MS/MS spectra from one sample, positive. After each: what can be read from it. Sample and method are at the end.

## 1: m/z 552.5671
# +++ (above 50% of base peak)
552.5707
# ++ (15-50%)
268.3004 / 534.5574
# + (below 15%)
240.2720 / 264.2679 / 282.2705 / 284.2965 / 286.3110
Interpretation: Likely formula C36H73NO2 ([M+H]+, ion C36H74NO2+). Retention time: 483 s.
Fragment ions: 264.2679: C18H34N+; 268.3004: C18H38N+; 284.2965: C18H38NO+; 286.3110: C18H40NO+; 552.5707: C36H74NO2+ (precursor)
Candidates for C36H73NO2 [M+H]+, with the chance of each: N-[(2S,3R)-3-hydroxyoctadecan-2-yl]octadecanamide, CCCCCCCCCCCCCCCCCC(=O)NC(C)C(O)CCCCCCCCCCCCCCC, p=0.30; N-(12-hydroxyoctadecyl)octadecanamide, CCCCCCCCCCCCCCCCCC(=O)NCCCCCCCCCCCC(O)CCCCCC, p=0.04; none of these, p=0.66

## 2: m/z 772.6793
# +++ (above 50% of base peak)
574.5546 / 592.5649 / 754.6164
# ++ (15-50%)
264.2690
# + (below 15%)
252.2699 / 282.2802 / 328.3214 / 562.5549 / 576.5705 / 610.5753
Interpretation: Best ion formula, uncertain: C49H90NO5+. Retention time: 434 s.
Fragment ions: 252.2699: C17H34N+; 264.2690: C18H34N+; 562.5549: C37H72NO2+; 574.5546: C38H72NO2+; 576.5705: C38H74NO2+; 592.5649: C38H74NO3+; 610.5753: C38H76NO4+
Candidates for C49H89NO5 [M+H]+, with the chance of each: CCCC=CCC=CCCCCCCCC(=O)OCCCCCC=CCCCCCCCC(=O)NC(CO)C(O)C=CCCCCCCCCCCCCC, p=0.05; CCCCCCC=CCC=CCCCCCCCC(=O)OCCCCCCC=CCCCC(=O)NC(CO)C(O)C=CCCCCCCCCCCCCC, p=0.04; CCCCCC=CCCCCCCCC(=O)OCCCCCCCCC=CCC=CCCC(=O)NC(CO)C(O)C=CCCCCCCCCCCCCC, p=0.03; none of these, p=0.88

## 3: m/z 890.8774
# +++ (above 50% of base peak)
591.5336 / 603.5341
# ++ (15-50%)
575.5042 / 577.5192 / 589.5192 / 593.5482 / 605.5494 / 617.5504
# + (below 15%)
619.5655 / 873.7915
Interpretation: Best ion formula, uncertain: C58H114NO4+. What was isolated is the M+2 isotope of that ion. Retention time: 645 s.

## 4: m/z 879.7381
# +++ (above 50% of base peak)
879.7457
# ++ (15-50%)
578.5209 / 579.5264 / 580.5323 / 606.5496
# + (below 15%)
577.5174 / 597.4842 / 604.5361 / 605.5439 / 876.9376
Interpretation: Best ion formula, uncertain: C57H99O6+. Another ion of the same compound would help confirm this. Retention time: 686 s.

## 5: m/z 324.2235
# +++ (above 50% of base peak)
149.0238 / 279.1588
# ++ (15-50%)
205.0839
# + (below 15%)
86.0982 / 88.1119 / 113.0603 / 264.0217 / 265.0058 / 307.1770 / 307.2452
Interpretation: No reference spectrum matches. No confident formula. By mass alone: 113.0603 C6H9O2+, 88.1119 C5H14N+. Retention time: 716 s.

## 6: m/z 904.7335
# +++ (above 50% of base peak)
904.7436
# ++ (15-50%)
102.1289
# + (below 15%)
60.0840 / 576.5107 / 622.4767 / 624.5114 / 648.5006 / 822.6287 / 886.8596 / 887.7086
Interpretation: Best ion formula, uncertain: C56H99NNaO6+. Another ion of the same compound would help confirm this. Retention time: 607 s.

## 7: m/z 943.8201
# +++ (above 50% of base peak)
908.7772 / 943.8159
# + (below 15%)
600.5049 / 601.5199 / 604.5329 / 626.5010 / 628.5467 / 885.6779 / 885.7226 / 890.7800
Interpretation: Best ion formula, uncertain: C59H108NO7+. What was isolated is the M+1 isotope of that ion. Retention time: 561 s.

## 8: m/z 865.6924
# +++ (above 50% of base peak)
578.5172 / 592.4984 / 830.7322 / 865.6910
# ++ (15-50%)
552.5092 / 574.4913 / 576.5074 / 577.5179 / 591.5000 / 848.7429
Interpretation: Best ion formula, uncertain: C53H94NaO7+. Another ion of the same compound would help confirm this. Retention time: 560 s.

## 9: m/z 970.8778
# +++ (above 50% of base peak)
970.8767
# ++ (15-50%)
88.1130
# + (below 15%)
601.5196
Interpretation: Best ion formula, uncertain: C62H116NO6+. Class: Glycerolipids. Retention time: 678 s.

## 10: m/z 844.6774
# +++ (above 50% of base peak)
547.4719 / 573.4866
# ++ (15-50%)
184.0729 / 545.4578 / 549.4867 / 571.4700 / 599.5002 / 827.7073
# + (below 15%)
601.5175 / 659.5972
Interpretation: Best ion formula, uncertain: C48H95NO8P+. Retention time: 660 s.
Fragment ions: 184.0729: C5H15NO4P+; 547.4719: C35H63O4+; 549.4867: C35H65O4+; 659.5972: C43H79O4+

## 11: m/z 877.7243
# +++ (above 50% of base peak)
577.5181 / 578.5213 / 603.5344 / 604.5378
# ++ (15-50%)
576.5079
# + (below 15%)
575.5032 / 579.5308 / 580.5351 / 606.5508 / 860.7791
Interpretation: Best ion formula, uncertain: C55H98NaO6+. Retention time: 645 s.
Fragment ions: 579.5308: C35H72NaO4+

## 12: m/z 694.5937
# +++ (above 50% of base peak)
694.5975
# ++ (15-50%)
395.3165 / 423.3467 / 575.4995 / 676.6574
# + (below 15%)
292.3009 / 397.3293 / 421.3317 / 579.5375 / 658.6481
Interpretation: Composition C42H80NO6+; not identified further. Class: Glycerolipids. Retention time: 519 s.
Fragment ions: 292.3009: C20H38N+; 395.3165: C24H43O4+; 397.3293: C24H45O4+; 421.3317: C26H45O4+; 423.3467: C26H47O4+; 694.5975: C42H80NO6+ (precursor)

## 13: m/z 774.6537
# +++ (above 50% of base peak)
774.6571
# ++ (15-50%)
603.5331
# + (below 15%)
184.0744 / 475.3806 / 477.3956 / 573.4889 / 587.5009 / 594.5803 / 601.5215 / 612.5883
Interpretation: Best ion formula, uncertain: C48H88NO6+. Retention time: 559 s.
Fragment ions: 475.3806: C30H51O4+; 477.3956: C30H53O4+; 573.4889: C37H65O4+; 587.5009: C38H67O4+; 594.5803: C38H76NO3+; 601.5215: C39H69O4+; 603.5331: C39H71O4+; 774.6571: C48H88NO6+ (precursor)

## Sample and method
Species: Mus musculus
Study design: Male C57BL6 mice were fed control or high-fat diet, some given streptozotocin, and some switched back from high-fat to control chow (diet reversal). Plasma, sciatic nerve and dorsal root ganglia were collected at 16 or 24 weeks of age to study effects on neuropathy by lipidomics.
Sample: strain: C57BL/6; treatment: high-fat diet; material: sciatic nerve; time: 24 weeks of age
Study: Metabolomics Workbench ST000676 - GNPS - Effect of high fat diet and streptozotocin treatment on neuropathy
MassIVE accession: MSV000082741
